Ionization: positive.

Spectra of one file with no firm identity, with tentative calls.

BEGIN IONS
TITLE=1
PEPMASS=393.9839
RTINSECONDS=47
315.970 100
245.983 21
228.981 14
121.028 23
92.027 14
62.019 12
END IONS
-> Reads as inorganic or metal-containing ion. Estimated probability 0.80.

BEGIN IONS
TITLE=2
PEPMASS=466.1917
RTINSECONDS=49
163.060 25 C6H11O5+
145.050 70 C6H9O4+
127.039 40 C6H7O3+
92.027 28 C6H4O+•
85.029 100 C4H5O2+
END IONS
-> Likely formula C19H28O12 ([M+NH4]+, ion C19H32NO12+). Estimated probability 0.88.
Chance of each structure for C19H28O12 [M+NH4]+: COc1ccc(OC2OC(CO)C(OC3OC(CO)C(O)C(O)C3O)C(O)C2O)cc1 30% | COc1ccccc1OC1OC(CO)C(OC2OC(CO)C(O)C(O)C2O)C(O)C1O 11% | OCc1ccc(OC2OC(CO)C(OC3OC(CO)C(O)C(O)C3O)C(O)C2O)cc1 10% | COc1ccccc1OC1OC(COC2OC(CO)C(O)C(O)C2O)C(O)C(O)C1O 9% | OCc1ccc(OC2OC(CO)C(O)C(OC3OC(CO)C(O)C(O)C3O)C2O)cc1 6% | not listed 34%

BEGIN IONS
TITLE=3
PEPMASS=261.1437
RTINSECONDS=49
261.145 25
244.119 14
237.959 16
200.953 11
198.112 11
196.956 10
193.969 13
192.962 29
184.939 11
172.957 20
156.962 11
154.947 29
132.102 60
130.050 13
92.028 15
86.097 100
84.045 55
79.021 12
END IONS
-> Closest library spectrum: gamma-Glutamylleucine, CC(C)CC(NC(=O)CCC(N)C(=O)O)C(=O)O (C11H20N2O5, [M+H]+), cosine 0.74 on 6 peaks; too weak to name it. Formula candidates: C11H21N2O5+, score 0.71. Top candidate: [M+H]+ of C11H20N2O5. Under C11H21N2O5+: main product ions: 244.119 C11H18NO5+, 198.112 C10H16NO3+, 132.102 C6H14NO2+, 130.050 C5H8NO3+, 86.097 C5H12N+, 84.045 C4H6NO+. Neutral losses: C5H7NO3 to 132.102.

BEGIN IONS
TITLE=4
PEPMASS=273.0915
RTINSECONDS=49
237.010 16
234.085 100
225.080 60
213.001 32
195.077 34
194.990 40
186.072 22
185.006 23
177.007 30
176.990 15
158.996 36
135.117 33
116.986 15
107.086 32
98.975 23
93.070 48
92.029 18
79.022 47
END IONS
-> By mass alone: 135.117 C10H15+, 107.086 C8H11+, 93.070 C7H9+.

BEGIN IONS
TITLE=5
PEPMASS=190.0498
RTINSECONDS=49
190.050 78 precursor
179.954 7
162.055 100 C9H8NO2+ loss of CO
79.022 21
62.019 4
61.011 4
END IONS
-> Likely formula C10H7NO3 ([M+H]+, ion C10H8NO3+). Estimated probability 0.87.
Chance of each structure for C10H7NO3 [M+H]+: Kynurenic acid, O=C(O)c1cc(=O)c2ccccc2[nH]1 36% | 1-oxo-1,2-dihydroisoquinoline-3-carboxylic acid, O=C(O)c1cc2ccccc2c(O)n1 11% | 8-hydroxy-2-quinolinecarboxylic acid, O=C(O)c1ccc2cccc(O)c2n1 4% | not listed 49%

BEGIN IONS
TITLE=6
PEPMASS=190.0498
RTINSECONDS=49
190.050 82 precursor
179.954 8
162.055 100 C9H8NO2+ loss of CO
79.022 21
62.019 4
61.011 5
END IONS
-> Likely formula C10H7NO3 ([M+H]+, ion C10H8NO3+). Estimated probability 0.88.
Chance of each structure for C10H7NO3 [M+H]+: Kynurenic acid, O=C(O)c1cc(=O)c2ccccc2[nH]1 36% | 1-oxo-1,2-dihydroisoquinoline-3-carboxylic acid, O=C(O)c1cc2ccccc2c(O)n1 11% | 8-hydroxy-2-quinolinecarboxylic acid, O=C(O)c1ccc2cccc(O)c2n1 4% | not listed 49%

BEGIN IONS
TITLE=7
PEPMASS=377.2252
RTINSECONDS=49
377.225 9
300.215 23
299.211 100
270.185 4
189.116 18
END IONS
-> Formula candidates: C21H33N2O2S+, score 0.10.

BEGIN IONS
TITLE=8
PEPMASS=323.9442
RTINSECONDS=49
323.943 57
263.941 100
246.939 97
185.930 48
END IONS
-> Reads as inorganic or metal-containing ion. Estimated probability 0.80.

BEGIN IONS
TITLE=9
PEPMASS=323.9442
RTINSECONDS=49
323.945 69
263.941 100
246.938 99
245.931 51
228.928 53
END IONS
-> Reads as inorganic or metal-containing ion. Estimated probability 0.65.

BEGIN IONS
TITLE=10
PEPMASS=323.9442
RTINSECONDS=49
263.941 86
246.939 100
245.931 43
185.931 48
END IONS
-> Reads as inorganic or metal-containing ion. Estimated probability 0.80.

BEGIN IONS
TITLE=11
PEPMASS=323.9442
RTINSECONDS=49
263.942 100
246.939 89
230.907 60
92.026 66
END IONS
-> Reads as inorganic or metal-containing ion. Estimated probability 0.80.

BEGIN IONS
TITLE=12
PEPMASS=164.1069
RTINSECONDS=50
164.107 100 precursor
161.080 2
160.076 13
158.060 2
150.091 25 C9H12NO+ loss of CH2
146.060 2
143.083 20
136.075 3 C8H10NO+ loss of C2H4
124.112 4
110.096 10 C7H12N+ loss of C3H2O
96.081 3 C6H10N+ loss of C4H4O
84.081 19 C5H10N+ loss of C5H4O
83.073 6
82.066 4 C5H8N+ loss of C5H6O
69.070 3 C5H9+ loss of C5H5NO
69.058 4
68.050 2 C4H6N+ loss of C6H8O
67.055 1 C5H7+ loss of C5H7NO
END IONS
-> Ion formula probably C10H14NO+. Estimated probability 0.76.

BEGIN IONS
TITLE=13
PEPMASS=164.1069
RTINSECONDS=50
164.107 100 precursor
160.076 11
158.060 3
150.091 24 C9H12NO+ loss of CH2
146.059 2
143.084 19
124.112 3
122.993 5
110.096 11 C7H12N+ loss of C3H2O
96.081 3 C6H10N+ loss of C4H4O
84.081 18 C5H10N+ loss of C5H4O
83.073 6
82.065 4 C5H8N+ loss of C5H6O
79.022 4
69.070 2 C5H9+ loss of C5H5NO
69.058 4
62.019 2
55.055 2 C4H7+ loss of C6H7NO
END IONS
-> Ion formula probably C10H14NO+. Estimated probability 0.76.

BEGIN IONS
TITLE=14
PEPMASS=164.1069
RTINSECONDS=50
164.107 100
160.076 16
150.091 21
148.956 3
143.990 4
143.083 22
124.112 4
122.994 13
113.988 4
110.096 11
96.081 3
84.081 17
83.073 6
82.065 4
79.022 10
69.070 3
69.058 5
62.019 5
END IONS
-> Ion formula probably C10H14NO+.

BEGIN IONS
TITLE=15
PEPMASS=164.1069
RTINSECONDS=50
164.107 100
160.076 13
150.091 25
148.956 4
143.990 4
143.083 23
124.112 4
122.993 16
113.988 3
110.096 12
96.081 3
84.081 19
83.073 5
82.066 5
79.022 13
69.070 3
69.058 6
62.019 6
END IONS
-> Ion formula probably C10H14NO+.

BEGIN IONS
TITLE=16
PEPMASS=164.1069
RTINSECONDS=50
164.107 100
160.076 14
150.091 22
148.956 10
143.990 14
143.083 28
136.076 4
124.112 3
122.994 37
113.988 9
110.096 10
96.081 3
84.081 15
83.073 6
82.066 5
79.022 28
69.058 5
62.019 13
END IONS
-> Ion formula probably C10H14NO+. Much of the strong signal is not assigned to this ion.

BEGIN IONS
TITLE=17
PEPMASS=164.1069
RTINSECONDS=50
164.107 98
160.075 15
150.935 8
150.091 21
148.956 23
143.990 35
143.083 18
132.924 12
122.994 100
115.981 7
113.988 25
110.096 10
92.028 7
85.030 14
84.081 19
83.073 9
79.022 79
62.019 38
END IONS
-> The ion is C10H14NO+. May be an in-source fragment. Much of the strong signal is not assigned to this ion.

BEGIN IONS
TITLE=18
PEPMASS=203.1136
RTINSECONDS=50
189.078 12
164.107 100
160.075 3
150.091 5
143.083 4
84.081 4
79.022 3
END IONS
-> By mass alone: 164.107 C10H14NO+, 150.091 C9H12NO+.

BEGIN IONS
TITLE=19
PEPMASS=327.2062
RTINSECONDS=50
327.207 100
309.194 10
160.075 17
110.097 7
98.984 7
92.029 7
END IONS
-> The ion is C20H27N2O2+. A better scan would help confirm this.

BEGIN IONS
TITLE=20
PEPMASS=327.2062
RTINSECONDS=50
327.206 100 precursor
309.195 15 C20H25N2O+ loss of H2O
160.076 16 C10H10NO+ loss of C10H17NO
110.096 15 C7H12N+
92.026 14 C6H4O+•
END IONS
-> [M+H]+ of C20H26N2O2; a weak lead is hydroquinidine, CCC1CN2CCC1CC2C(O)c1ccnc2ccc(OC)cc12 or something close to it. Estimated probability 0.64.
Chance of each structure for C20H26N2O2 [M+H]+: hydroquinidine, CCC1CN2CCC1CC2C(O)c1ccnc2ccc(OC)cc12 48% | CCC1CN2C3CC45c6cccc(O)c6N(C)C4C2CC1C3C5O (in silico) 3% | not listed 49%

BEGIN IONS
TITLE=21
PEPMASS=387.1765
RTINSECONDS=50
369.166 49 C17H25N2O7+ loss of H2O
351.153 50
333.144 49 C17H21N2O5+ loss of 3 H2O
308.905 56
303.134 84 C16H19N2O4+ loss of CH8O4
266.911 100
248.901 80
243.134 65 C11H19N2O4+ loss of C6H8O4
192.911 61
192.065 56 C10H10NO3+ loss of C7H17NO5
154.985 56
134.097 86 C9H12N+
97.029 56 C5H5O2+
END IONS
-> Ion formula probably C17H27N2O8+. This ion alone may not settle the call. Estimated probability 0.89.

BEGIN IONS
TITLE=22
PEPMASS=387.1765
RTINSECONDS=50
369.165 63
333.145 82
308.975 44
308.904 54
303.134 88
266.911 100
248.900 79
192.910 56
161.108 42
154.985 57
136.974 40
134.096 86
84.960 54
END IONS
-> Ion formula probably C17H27N2O8+. This ion alone may not settle the call. Much of the strong signal is not assigned to this ion.

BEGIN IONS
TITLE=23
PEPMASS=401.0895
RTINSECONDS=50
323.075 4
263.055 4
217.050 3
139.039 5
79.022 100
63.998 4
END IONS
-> Formula candidates: C17H21O9S+, score 0.44.

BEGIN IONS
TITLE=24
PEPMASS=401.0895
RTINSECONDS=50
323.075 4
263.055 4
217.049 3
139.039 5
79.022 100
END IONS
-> Formula candidates: C17H21O9S+, score 0.84. Top candidate: [M+H]+ of C17H20O9S. Under C17H21O9S+: assigned ions: 263.055 C13H11O6+, 139.039 C7H7O3+, 79.022 C2H7OS+.

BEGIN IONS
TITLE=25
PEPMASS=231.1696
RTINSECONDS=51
231.169 4 precursor
170.956 14
152.951 13
150.951 4
79.021 6
72.081 100 C4H10N+ loss of C7H13NO3
55.055 4 C4H7+ loss of C7H16N2O3
END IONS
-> Likely formula C11H22N2O3 ([M+H]+, ion C11H23N2O3+). Likely class: Carboxylic acids and derivatives. A better scan would help confirm this. Estimated probability 0.93.
Chance of each structure for C11H22N2O3 [M+H]+: Valylleucine, CC(C)CC(NC(=O)C(N)C(C)C)C(=O)O 7% | ValylIsoleucine, CCC(C)C(NC(=O)C(N)C(C)C)C(=O)O 4% | not listed 89%
